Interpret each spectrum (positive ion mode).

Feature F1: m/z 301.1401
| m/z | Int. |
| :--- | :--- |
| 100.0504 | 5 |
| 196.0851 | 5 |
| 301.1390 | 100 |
C16H22NaO4+; most likely C16H22O4 as [M+Na]+. No structure assigned. A better scan would help confirm this. Elutes at 8.8 min.
Structure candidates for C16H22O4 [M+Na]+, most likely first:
- Dibutyl phthalate, CCCCOC(=O)c1ccccc1C(=O)OCCCC: 0.39
- Diisobutyl phthalate, CC(C)COC(=O)c1ccccc1C(=O)OCC(C)C: 0.09
- Di-tert-butyl phthalate, CC(C)(C)OC(=O)c1ccccc1C(=O)OC(C)(C)C: 0.03
- something else: 0.49
Peak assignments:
- 301.1390 precursor
- 196.0851 C12H13NaO+•

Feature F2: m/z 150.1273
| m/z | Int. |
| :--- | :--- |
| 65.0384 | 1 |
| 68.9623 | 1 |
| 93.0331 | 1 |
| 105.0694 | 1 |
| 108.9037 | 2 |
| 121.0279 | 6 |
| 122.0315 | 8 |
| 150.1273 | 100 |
Fragments with one fitting formula: 105.0694 C8H9+, 65.0384 C5H5+. No confident formula. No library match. Elutes at 9.0 min.

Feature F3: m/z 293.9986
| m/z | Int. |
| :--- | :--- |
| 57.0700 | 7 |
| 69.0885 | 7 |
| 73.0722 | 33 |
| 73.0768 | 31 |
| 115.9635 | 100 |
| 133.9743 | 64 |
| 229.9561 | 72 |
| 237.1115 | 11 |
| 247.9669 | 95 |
Likely inorganic or metal-containing ion. Elutes at 8.7 min.

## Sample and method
Instrument: Q Exactive Plus
Study design: Staphylococcus aureus lipoprotein Lpl1 from strain SA113 was digested with trypsin and the resulting lipopeptides analysed by LC-MS/MS to determine their lipid moiety structures (diacyl and triacyl).
Run type: standard
Dataset: Staphylococcus aureus lipopeptides
